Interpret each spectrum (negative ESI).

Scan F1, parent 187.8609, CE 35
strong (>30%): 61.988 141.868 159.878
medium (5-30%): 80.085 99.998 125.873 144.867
Likely inorganic or metal-containing ion. Elutes at 1.5 min.

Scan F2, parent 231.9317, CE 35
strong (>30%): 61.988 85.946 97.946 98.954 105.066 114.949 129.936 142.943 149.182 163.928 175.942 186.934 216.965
Likely inorganic or metal-containing ion. Elutes at 1.5 min.

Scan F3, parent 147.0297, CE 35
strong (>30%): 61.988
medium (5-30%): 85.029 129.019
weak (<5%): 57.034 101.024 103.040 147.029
The ion is C5H7O5-. Much of the strong signal is not assigned to this ion. The spectrum may be mixed. Elutes at 1.5 min.

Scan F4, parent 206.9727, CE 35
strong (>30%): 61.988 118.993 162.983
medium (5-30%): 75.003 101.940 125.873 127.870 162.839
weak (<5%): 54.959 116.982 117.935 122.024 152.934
Likely inorganic or metal-containing ion. A better scan would help confirm this. The spectrum may be mixed. Elutes at 1.5 min.

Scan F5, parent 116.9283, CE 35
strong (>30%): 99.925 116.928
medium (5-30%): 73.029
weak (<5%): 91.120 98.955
Likely inorganic or metal-containing ion. Elutes at 1.5 min.

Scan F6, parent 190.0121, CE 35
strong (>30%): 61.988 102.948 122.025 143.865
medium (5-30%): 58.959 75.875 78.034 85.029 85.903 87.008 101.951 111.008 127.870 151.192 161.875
Ion formula probably C7H5NNaO4-. Another ion of the same compound would help confirm this. Much of the strong signal is not assigned to this ion. Elutes at 1.5 min.

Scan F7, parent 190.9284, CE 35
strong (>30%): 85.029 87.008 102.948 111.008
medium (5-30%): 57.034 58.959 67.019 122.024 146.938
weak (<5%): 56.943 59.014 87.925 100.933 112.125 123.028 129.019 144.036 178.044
Likely inorganic or metal-containing ion. The spectrum may be mixed. Elutes at 1.5 min.

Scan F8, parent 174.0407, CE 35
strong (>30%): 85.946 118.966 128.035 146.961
Ion formula probably C6H8NO5-. Much of the strong signal is not assigned to this ion. Elutes at 1.4 min.

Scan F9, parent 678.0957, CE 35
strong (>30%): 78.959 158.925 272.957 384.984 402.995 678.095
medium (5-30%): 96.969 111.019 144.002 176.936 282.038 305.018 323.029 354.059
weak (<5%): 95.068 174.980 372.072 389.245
Ion C20H30N3O19P2-, likely [M-H]- of C20H31N3O19P2; structure open. Class: Pyrimidine nucleotides. Elutes at 1.4 min.
Chance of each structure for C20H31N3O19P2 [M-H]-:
UDP-N-acetylmuramic acid, CC(=O)NC1C(OP(=O)(O)OP(=O)(O)OCC2OC(n3ccc(=O)[nH]c3=O)C(O)C2O)OC(CO)C(O)C1OC(C)C(=O)O, p=0.52
CC(=O)NC1C(OP(=O)(O)OP(=O)(O)OCC2OC(n3ccc(=O)[nH]c3=O)C(O)C2O)OC(CO)C(O)C1OC(=O)CCO, p=0.07
not listed, p=0.41
Peaks:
678.095: precursor
354.059: C11H17NO10P-
323.029: C7H17O10P2-
305.018: C9H10N2O8P-
282.038: C8H13NO8P-
174.980: C5H4O5P-
111.019: C4H3N2O2-
96.969: H2O4P-
78.959: O3P-

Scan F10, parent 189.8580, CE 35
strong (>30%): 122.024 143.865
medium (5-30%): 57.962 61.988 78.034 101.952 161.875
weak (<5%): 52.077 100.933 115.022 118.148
Likely inorganic or metal-containing ion. A better scan would help confirm this. The spectrum may be mixed. Elutes at 1.5 min.

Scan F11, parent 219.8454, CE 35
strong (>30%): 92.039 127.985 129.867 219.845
Likely inorganic or metal-containing ion. A better scan would help confirm this. Elutes at 1.5 min.

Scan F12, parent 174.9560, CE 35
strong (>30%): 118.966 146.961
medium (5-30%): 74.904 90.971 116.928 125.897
Probably not a sample metabolite as such: calcium adduct ion, CaC3H3O6-. Elutes at 1.4 min.

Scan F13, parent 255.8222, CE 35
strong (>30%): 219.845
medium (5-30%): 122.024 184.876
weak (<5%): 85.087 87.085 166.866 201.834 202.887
Likely inorganic or metal-containing ion. Elutes at 1.4 min.

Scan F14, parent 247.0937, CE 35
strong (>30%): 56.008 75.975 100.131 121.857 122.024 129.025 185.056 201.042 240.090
Ion formula probably C9H15N2O6-. A better scan would help confirm this. Much of the strong signal is not assigned to this ion. Elutes at 1.4 min.

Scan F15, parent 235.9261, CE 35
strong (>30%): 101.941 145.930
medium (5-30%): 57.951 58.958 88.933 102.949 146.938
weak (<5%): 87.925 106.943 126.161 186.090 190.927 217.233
Likely inorganic or metal-containing ion. Elutes at 1.4 min.

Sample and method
Organism: Vibrio cholerae
MS platform: Thermo Fusion Orbitrap
Sample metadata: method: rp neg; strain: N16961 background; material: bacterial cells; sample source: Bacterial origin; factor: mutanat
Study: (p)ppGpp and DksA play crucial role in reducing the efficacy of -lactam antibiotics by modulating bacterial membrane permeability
